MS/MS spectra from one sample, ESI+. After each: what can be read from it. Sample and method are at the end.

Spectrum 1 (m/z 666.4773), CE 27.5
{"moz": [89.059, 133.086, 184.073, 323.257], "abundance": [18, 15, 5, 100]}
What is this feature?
Fragment formulas: 323.257 C20H35O3+, 133.086 C6H13O3+, 89.059 C4H9O2+. Best ion formula, uncertain: C34H68NO11+. Confidence 0.74. It comes off at 322 s.
Structure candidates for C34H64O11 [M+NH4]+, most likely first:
- O=CCCCCCCCC=CCCCCCCCC(=O)OCCOCCOCCOCCOCCOCCOCCOCCO (in silico) 0.07
- CCCCCC1OC1CC=CCCCCCCCC(=O)OCCOCCOCCOCCOCCOCCOCCOCCO (in silico) 0.04
- other 0.89

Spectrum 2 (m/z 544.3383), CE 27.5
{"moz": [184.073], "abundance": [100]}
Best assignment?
A weak lead: LPC 20:4, C28H50NO7P, [M+H]+. Confidence 0.53. It comes off at 318 s.

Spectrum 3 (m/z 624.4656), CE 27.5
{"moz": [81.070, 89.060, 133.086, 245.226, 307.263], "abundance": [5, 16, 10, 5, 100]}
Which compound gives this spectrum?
Likely formula C32H62O10 ([M+NH4]+, ion C32H66NO10+). Class: Fatty Acyls. This scan alone may not settle the call. Confidence 0.88. It comes off at 317 s.

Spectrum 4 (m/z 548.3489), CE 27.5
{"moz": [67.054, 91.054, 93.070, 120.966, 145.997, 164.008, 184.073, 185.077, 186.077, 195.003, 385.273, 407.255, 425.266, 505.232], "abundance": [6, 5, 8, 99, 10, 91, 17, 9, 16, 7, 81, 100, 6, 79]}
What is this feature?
By mass alone: 93.070 C7H9+, 91.054 C7H7+, 67.054 C5H7+. The spectrum may be mixed. It comes off at 316 s.

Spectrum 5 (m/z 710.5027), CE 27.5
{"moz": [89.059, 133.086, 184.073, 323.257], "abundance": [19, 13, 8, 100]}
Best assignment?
By mass alone: 133.086 C6H13O3+, 89.059 C4H9O2+. Often a marker: 89.059 (polyethylene glycol unit); isomers are possible. It comes off at 321 s.

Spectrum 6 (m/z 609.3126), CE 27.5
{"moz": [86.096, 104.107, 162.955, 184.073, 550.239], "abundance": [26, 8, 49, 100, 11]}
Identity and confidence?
Neutral losses: C3H9N to 550.239. By mass alone: 104.107 C5H14NO+, 86.096 C5H12N+. It comes off at 328 s.

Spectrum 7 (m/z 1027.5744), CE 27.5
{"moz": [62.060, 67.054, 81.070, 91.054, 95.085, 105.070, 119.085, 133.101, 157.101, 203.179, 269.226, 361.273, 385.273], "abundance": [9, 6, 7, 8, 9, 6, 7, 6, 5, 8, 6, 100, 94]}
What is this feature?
By mass alone: 133.101 C10H13+, 119.085 C9H11+, 105.070 C8H9+, 95.085 C7H11+, 91.054 C7H7+, 81.070 C6H9+, 67.054 C5H7+, 62.060 C2H8NO+. It comes off at 326 s.

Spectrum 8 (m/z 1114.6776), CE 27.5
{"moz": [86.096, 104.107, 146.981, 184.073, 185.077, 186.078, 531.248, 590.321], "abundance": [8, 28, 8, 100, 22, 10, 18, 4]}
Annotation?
By mass alone: 104.107 C5H14NO+, 86.096 C5H12N+. Often a marker: 104.107 (choline); isomers are possible. It comes off at 315 s.

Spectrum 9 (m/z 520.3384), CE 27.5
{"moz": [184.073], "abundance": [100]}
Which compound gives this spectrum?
Probably LPC 18:2, C26H50NO7P, as [M+H]+. Confidence 0.84. It comes off at 327 s.

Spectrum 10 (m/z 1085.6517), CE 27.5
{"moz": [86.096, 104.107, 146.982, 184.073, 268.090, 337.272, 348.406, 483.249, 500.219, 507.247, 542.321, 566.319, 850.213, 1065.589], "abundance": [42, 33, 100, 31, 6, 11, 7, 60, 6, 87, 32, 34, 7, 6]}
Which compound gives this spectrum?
By mass alone: 104.107 C5H14NO+, 86.096 C5H12N+. Often a marker: 104.107 (choline); isomers are possible. It comes off at 321 s.

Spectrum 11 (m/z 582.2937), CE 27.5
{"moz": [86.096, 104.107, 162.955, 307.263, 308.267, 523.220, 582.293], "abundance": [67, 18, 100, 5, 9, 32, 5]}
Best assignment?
Neutral losses: C3H9N to 523.220. Assigned ions: 162.955 C2H5KO4P+, 86.096 C5H12N+. Likely formula C28H50NO7P ([M+K]+, ion C28H50KNO7P+). Confidence 0.73. It comes off at 321 s.

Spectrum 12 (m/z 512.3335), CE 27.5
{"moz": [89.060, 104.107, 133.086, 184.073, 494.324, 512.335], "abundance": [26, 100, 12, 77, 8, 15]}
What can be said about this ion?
A weak lead: LPC 16:0;O, C24H50NO8P, [M+H]+. Confidence 0.96. It comes off at 329 s.

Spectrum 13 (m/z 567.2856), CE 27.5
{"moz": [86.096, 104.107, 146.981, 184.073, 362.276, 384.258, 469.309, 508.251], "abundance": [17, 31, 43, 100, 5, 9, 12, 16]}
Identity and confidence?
By mass alone: 104.107 C5H14NO+, 86.096 C5H12N+. Often a marker: 104.107 (choline); isomers are possible. The spectrum may be mixed. It comes off at 318 s.

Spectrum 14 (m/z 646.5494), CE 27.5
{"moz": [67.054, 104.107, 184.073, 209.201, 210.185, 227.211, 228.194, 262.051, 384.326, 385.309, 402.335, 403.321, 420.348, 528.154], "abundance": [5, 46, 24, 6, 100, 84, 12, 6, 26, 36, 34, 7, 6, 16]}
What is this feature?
By mass alone: 104.107 C5H14NO+, 67.054 C5H7+. Often a marker: 104.107 (choline); isomers are possible. It comes off at 314 s.

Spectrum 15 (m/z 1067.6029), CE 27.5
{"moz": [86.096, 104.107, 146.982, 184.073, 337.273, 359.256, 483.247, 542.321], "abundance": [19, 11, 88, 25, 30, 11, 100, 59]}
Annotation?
By mass alone: 104.107 C5H14NO+, 86.096 C5H12N+. It comes off at 320 s.

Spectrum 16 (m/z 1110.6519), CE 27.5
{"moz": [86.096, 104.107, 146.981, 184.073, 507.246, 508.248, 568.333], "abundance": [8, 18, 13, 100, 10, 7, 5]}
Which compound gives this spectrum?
Best ion formula, uncertain: C56H100N2NaO14P2+. The selected precursor is its M+1 isotope peak. Confidence 0.87. It comes off at 315 s.

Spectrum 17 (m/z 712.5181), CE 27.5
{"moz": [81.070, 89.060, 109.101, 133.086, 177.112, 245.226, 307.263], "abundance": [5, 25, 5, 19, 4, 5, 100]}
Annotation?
Fragments: 307.263 C20H35O2+, 245.226 C18H29+, 133.086 C6H13O3+, 109.101 C8H13+, 89.060 C4H9O2+, 81.070 C6H9+. Likely formula C36H70O12 ([M+NH4]+, ion C36H74NO12+). Confidence 0.70. It comes off at 316 s.
Structure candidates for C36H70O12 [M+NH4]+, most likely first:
- CCCCCCC(O)CC=CCCCCCCCC(=O)OCCOCCOCCOCCOCCOCCOCCOCCOCCO (in silico) 0.16
- other 0.84

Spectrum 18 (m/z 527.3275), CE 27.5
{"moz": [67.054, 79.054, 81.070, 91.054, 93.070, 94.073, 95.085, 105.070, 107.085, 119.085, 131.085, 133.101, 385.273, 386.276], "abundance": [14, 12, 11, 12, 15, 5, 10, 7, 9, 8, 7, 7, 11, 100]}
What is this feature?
By mass alone: 119.085 C9H11+, 107.085 C8H11+, 95.085 C7H11+, 93.070 C7H9+, 91.054 C7H7+, 81.070 C6H9+, 79.054 C6H7+, 67.054 C5H7+. The spectrum may be mixed. It comes off at 316 s.

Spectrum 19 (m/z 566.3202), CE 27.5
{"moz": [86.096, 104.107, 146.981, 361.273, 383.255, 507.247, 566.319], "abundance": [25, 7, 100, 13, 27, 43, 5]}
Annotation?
Neutral losses: C3H9N to 507.247. Fragments: 507.247 C25H41NaO7P+, 146.981 C2H5NaO4P+. Likely formula C28H50NO7P ([M+Na]+, ion C28H50NNaO7P+). Class: Glycerophospholipids. Confidence 0.97. It comes off at 321 s.

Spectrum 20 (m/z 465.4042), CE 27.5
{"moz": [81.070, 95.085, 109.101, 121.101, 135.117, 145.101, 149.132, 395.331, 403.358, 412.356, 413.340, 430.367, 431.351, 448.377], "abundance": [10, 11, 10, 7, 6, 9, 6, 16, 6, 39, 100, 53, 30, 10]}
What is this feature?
Neutral losses: H2O + NH3 to 430.367. Fragment formulas: 448.377 C28H50NO3+, 430.367 C28H48NO2+, 412.356 C28H46NO+, 95.085 C7H11+. The ion is C28H53N2O3+. Much of the strong signal is not assigned to this ion. It comes off at 327 s.

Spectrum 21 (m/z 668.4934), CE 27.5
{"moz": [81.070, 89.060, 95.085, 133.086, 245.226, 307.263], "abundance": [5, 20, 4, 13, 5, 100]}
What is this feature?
Fragment formulas: 307.263 C20H35O2+, 245.226 C18H29+, 133.086 C6H13O3+, 95.085 C7H11+, 89.060 C4H9O2+, 81.070 C6H9+. Likely formula C34H66O11 ([M+NH4]+, ion C34H70NO11+). Confidence 0.73. It comes off at 317 s.
Structure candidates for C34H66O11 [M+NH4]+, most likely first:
- CCCCCCC(O)CC=CCCCCCCCC(=O)OCCOCCOCCOCCOCCOCCOCCOCCO (in silico) 0.12
- other 0.88

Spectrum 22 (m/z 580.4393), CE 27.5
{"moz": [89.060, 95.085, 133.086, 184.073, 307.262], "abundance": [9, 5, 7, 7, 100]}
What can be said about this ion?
Fragments: 307.262 C20H35O2+, 133.086 C6H13O3+, 95.085 C7H11+, 89.060 C4H9O2+. Likely formula C30H58O9 ([M+NH4]+, ion C30H62NO9+). Confidence 0.78. It comes off at 322 s.
Structure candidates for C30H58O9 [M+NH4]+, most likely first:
- CCCCCCC(O)CC=CCCCCCCCC(=O)OCCOCCOCCOCCOCCOCCO (in silico) 0.14
- other 0.86

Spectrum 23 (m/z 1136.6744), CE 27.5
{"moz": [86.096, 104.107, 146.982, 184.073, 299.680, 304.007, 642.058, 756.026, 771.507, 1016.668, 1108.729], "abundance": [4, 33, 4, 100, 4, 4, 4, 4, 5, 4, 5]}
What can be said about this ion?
Best ion formula, uncertain: C60H101N2O14P2+. The selected precursor is its M+1 isotope peak. Confidence 0.83. It comes off at 321 s.

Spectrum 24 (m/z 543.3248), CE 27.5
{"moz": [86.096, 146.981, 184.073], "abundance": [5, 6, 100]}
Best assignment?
The ion is C26H50NNaO7P+. Class: Glycerophospholipids. The selected precursor is its M+1 isotope peak. Confidence 0.95. It comes off at 319 s.

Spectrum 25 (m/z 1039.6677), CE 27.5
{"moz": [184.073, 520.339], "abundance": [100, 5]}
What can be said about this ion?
Best ion formula, uncertain: C52H101N2O14P2+. Class: Glycerophospholipids. Confidence 0.84. It comes off at 320 s.

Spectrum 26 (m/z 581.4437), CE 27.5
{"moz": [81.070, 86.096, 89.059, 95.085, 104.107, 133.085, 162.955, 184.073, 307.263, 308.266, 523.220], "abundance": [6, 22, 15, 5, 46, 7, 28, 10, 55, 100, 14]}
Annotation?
Best ion formula, uncertain: C30H62NO9+. The selected precursor is its M+1 isotope peak. Confidence 0.78. It comes off at 324 s.

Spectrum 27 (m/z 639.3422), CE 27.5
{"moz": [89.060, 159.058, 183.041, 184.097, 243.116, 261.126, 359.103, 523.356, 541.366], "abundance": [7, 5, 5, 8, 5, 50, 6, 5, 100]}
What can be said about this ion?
Neutral losses: H3PO4 to 541.366. By mass alone: 89.060 C4H9O2+. It comes off at 329 s.

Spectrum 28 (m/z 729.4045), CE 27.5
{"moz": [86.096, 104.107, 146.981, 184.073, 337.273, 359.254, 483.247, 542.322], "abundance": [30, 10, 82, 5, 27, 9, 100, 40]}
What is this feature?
By mass alone: 104.107 C5H14NO+, 86.096 C5H12N+. It comes off at 322 s.

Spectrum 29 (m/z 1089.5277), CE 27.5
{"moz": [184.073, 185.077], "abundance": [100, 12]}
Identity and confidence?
Best ion formula, uncertain: C54H88KN2O14P2+. Another ion of the same compound would help confirm this. Confidence 0.58. The spectrum may be mixed. It comes off at 316 s.

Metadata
MS platform: Thermo Q Exactive Orbitrap
Run type: pooled QC
Method: positive mode
This injection: genotype: WT; chromatography: Reversed phase; Imtakt Cadenza CD-C18 (150 x 2.1mm, 3um); treatment: Control Diet; sample source: Heart
Project: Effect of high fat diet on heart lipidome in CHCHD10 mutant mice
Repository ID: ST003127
